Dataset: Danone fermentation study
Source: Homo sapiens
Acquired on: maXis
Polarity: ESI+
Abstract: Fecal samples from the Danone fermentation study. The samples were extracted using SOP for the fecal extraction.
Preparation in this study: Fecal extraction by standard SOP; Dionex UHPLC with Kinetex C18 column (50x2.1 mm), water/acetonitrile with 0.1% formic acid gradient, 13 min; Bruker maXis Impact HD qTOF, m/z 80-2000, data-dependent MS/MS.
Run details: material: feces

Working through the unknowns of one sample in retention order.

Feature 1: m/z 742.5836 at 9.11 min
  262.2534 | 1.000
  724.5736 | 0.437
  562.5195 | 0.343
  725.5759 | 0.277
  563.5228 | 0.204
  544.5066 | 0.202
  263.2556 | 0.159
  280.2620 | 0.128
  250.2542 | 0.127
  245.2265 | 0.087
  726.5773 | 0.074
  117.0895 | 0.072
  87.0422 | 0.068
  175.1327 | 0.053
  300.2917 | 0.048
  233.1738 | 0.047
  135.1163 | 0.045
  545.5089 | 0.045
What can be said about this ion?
The ion is C42H80NO9+. A better scan would help confirm this.

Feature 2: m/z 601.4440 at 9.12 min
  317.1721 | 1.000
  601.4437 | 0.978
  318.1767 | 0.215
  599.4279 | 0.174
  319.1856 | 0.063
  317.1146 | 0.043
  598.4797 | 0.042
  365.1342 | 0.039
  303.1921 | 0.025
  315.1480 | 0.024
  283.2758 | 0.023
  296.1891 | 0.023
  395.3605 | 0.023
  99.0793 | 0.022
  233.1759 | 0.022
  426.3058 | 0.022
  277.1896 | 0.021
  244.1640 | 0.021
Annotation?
Ion formula probably C37H61O6+. A better scan would help confirm this.
Peak formulas, by exact mass: 317.1721 C19H25O4+; 601.4437 precursor

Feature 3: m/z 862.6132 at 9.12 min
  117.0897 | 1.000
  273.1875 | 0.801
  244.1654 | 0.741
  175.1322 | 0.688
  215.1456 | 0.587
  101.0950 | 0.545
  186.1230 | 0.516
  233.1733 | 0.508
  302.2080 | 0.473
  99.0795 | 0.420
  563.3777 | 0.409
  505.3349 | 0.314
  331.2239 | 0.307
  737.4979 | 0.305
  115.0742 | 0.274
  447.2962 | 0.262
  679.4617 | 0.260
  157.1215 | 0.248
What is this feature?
Low-mass fragments fit 157.1215 C9H17O2+.

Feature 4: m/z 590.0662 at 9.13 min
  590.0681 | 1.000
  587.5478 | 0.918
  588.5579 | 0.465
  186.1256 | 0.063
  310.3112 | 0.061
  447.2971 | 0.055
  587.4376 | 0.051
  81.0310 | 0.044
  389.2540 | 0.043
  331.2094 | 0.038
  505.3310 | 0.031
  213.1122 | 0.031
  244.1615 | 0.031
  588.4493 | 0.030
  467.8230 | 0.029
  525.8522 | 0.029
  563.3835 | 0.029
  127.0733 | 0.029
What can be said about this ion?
Likely inorganic or metal-containing ion.

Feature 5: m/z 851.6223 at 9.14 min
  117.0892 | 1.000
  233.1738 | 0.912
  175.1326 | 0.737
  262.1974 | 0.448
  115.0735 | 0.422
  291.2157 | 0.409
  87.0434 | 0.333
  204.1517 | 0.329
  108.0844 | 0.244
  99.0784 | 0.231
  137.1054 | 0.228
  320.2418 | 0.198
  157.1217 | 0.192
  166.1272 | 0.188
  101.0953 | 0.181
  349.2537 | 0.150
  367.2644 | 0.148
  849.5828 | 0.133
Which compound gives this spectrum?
Low-mass fragments fit 157.1217 C9H17O2+, 87.0434 C4H7O2+.

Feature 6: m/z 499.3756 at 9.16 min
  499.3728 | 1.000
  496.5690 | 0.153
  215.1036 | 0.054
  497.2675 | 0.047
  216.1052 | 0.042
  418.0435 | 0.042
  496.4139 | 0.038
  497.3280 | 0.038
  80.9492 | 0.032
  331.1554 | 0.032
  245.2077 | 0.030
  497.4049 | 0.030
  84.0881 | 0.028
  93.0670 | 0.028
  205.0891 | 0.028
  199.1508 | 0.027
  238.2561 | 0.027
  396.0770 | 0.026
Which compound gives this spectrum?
Ion formula probably C30H52NaO4+. A better scan would help confirm this.

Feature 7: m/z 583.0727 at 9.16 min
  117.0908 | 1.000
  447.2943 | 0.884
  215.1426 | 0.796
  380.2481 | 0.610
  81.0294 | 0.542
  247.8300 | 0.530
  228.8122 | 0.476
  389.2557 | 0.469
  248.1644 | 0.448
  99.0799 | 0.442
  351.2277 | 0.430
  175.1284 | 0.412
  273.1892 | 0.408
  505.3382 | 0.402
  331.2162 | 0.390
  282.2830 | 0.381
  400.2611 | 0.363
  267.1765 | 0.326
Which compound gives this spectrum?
Low-mass fragments fit 117.0908 C6H13O2+, 99.0799 C6H11O+.

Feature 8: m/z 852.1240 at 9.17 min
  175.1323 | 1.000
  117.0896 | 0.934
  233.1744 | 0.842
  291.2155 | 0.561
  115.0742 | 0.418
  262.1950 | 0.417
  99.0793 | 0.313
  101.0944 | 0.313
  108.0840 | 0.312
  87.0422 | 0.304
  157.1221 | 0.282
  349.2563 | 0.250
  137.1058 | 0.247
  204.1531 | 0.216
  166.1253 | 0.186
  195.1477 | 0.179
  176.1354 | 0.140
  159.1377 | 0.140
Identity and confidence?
Low-mass fragments fit 159.1377 C9H19O2+, 157.1221 C9H17O2+.

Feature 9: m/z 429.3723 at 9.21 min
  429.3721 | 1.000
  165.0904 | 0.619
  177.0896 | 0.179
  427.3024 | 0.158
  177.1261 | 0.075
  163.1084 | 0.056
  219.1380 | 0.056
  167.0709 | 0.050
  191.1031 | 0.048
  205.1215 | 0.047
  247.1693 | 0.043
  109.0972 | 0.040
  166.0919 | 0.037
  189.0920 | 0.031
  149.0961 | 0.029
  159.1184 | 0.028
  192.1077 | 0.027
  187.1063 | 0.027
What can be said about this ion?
C29H49O2+; most likely C29H48O2 as [M+H]+. No structure assigned.
Ranked candidates for C29H48O2 [M+H]+: Cc1c(C)c2c(c(C)c1O)CCC(C)(C=CCC(C)CCCC(C)CCCC(C)C)O2, p=0.25; Cc1c(C)c2c(c(C)c1O)CCC(C)(CCCC(C)CCCC(C)CCC1CC1C)O2, p=0.04; C=C(C)C(CCC(C)CCCC(C)C)CCC1(C)CCc2c(C)c(O)c(C)c(C)c2O1, p=0.03; none of these, p=0.68
Peak formulas, by exact mass: 149.0961 C10H13O+; 165.0904 C10H13O2+; 177.0896 C11H13O2+; 177.1261 C12H17O+; 205.1215 C13H17O2+; 219.1380 C14H19O2+; 247.1693 C16H23O2+; 429.3721 precursor

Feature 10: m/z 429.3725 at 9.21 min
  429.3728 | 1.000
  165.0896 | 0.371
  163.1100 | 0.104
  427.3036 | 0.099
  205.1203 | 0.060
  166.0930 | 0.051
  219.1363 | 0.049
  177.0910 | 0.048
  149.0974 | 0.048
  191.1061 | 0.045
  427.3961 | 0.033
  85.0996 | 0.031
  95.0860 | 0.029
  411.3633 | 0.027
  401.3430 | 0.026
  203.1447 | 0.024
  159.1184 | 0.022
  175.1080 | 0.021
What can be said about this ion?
The ion is C29H49O2+. A better scan would help confirm this.
Peak formulas, by exact mass: 95.0860 C7H11+; 165.0896 C10H13O2+; 177.0910 C11H13O2+; 191.1061 C12H15O2+; 219.1363 C14H19O2+; 429.3728 precursor

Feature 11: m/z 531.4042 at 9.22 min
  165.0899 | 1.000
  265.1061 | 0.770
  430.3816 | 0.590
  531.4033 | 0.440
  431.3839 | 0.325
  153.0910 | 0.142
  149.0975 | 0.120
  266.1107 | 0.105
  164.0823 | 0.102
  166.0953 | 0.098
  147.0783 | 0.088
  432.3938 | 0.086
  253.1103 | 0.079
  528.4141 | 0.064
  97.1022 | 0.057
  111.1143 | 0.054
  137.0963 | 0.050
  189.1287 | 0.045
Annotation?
Ion formula probably C30H59O5S+. A better scan would help confirm this.
Ranked candidates for C30H58O5S [M+H]+: CCCCCCCCCCCCOC(=O)CCSCCC(=O)OCCCCCCC(O)CCCCC, p=0.08; Didodecyl 3,3'-sulphinylbispropionate, CCCCCCCCCCCCOC(=O)CC[S+]([O-])CCC(=O)OCCCCCCCCCCCC, p=0.08; CCCCCCCCCCCCOC(=O)CCSCC(O)C(=O)OCCCCCCCCCCCC, p=0.04; none of these, p=0.80
Peak formulas, by exact mass: 137.0963 C9H13O+; 153.0910 C9H13O2+; 164.0823 C10H12O2+•; 165.0899 C10H13O2+; 253.1103 C10H21O5S+; 531.4033 precursor

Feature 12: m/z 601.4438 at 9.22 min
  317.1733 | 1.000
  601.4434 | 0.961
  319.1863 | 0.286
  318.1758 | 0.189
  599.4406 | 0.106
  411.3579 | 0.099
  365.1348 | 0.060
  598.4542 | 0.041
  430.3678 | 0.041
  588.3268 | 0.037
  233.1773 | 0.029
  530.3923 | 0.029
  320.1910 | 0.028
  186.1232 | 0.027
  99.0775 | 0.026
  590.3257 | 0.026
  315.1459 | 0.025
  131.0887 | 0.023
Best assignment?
Ion formula probably C37H61O6+. A better scan would help confirm this.
Peak formulas, by exact mass: 317.1733 C19H25O4+; 601.4434 precursor

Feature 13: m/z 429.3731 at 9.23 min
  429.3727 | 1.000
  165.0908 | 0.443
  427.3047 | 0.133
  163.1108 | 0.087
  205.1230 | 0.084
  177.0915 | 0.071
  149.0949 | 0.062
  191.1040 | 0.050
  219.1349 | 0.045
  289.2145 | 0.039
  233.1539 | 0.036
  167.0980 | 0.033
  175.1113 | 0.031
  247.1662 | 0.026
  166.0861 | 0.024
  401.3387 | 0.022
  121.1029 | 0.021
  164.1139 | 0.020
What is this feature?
The ion is C29H49O2+. A better scan would help confirm this.
Peak formulas, by exact mass: 149.0949 C10H13O+; 163.1108 C11H15O+; 165.0908 C10H13O2+; 175.1113 C12H15O+; 289.2145 C19H29O2+; 401.3387 C27H45O2+ loss of C2H4; 429.3727 precursor

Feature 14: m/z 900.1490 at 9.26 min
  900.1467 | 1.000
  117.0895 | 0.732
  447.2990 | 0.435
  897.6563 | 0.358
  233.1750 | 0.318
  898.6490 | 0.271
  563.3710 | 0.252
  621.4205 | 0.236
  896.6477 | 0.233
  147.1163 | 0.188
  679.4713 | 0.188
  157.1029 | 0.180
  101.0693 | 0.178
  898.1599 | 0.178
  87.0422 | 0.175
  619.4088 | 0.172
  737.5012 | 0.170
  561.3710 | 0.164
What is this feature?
Low-mass fragments fit 147.1163 C11H15+.

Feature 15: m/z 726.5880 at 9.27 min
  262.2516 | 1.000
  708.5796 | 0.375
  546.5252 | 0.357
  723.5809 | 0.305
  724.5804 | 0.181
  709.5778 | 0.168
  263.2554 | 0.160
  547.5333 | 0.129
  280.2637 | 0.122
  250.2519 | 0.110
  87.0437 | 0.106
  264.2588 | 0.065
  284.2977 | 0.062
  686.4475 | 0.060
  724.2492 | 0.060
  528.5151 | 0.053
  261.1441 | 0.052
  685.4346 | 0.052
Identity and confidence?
The ion is C42H80NO8+. A better scan would help confirm this.

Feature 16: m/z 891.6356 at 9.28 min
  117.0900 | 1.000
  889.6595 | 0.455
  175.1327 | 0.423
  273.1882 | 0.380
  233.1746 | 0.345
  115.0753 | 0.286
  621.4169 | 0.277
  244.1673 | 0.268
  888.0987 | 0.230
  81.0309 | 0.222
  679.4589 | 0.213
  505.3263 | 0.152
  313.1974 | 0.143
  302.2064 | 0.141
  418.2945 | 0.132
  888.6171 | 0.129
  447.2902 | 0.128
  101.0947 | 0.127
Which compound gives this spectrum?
Low-mass fragments fit 115.0753 C6H11O2+.

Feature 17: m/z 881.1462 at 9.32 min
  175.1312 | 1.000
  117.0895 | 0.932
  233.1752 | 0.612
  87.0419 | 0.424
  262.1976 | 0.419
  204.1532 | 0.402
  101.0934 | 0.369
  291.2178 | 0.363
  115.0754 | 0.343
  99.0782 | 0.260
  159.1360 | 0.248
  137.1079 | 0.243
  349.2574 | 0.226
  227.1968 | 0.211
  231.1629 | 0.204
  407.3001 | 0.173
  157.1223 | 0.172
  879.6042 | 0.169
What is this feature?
Low-mass fragments fit 157.1223 C9H17O2+, 115.0754 C6H11O2+.

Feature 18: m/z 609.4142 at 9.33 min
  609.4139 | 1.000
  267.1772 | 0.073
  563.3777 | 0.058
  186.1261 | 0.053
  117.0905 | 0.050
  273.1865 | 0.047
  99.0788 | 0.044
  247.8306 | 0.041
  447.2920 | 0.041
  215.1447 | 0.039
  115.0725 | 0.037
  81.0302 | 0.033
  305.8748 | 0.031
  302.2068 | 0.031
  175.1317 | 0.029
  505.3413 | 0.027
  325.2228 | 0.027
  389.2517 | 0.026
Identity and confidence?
Low-mass fragments fit 117.0905 C6H13O2+.

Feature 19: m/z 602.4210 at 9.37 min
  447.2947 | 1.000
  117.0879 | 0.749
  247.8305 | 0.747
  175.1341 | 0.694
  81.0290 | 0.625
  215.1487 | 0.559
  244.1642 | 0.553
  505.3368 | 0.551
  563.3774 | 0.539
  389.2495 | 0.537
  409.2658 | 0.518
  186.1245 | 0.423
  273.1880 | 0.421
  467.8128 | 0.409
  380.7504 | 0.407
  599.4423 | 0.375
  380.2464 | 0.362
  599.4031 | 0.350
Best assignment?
Not annotated.

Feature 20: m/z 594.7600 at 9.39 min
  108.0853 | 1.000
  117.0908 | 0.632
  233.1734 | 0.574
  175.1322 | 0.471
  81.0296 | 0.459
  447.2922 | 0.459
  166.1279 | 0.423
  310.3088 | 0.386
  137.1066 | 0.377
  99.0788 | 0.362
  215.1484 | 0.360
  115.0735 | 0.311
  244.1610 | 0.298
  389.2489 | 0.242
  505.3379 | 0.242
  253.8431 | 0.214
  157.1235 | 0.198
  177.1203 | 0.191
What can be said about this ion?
Low-mass fragments fit 137.1066 C8H13N2+, 117.0908 C6H13O2+.

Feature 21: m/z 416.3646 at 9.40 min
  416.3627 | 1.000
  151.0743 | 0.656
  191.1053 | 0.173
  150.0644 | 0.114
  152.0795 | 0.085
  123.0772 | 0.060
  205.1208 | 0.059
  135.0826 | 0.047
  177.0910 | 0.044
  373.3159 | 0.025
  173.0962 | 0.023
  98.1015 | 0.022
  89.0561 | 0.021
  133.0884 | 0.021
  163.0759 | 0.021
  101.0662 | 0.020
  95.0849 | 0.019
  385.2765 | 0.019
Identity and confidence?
Tentative formulas, best first: C24H51NO2P+, score 0.15.

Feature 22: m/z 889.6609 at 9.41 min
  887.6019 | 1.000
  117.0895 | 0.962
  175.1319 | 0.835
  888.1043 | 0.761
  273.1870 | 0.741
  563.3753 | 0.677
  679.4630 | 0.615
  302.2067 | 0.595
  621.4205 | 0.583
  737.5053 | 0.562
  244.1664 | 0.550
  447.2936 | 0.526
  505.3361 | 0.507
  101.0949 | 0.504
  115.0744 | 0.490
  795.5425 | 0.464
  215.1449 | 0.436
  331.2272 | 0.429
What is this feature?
Unassigned.

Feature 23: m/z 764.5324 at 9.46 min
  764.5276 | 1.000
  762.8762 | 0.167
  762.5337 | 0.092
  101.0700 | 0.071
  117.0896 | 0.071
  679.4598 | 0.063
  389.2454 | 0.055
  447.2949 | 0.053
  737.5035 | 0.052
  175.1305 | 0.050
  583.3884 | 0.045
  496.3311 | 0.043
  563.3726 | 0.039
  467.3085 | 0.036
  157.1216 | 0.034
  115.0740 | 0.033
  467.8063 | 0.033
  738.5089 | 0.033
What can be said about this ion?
Low-mass fragments fit 157.1216 C9H17O2+, 101.0700 C4H9N2O+.

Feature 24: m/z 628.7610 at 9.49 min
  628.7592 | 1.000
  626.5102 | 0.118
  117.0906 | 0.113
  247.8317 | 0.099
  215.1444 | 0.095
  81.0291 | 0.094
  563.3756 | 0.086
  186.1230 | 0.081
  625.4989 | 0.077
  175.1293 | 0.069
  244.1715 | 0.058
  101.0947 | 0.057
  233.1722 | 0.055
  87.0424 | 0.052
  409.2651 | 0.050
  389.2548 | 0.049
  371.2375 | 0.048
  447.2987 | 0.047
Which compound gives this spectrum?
Likely inorganic or metal-containing ion. A better scan would help confirm this.

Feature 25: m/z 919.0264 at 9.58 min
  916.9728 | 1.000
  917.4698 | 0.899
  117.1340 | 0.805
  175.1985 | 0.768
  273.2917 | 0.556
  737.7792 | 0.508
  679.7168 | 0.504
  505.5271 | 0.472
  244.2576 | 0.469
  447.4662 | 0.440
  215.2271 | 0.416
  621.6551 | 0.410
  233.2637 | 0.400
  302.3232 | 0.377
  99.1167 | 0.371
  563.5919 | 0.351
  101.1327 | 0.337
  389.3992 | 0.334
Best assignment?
Low-mass fragments fit 101.1327 C7H17+, 99.1167 C7H15+.
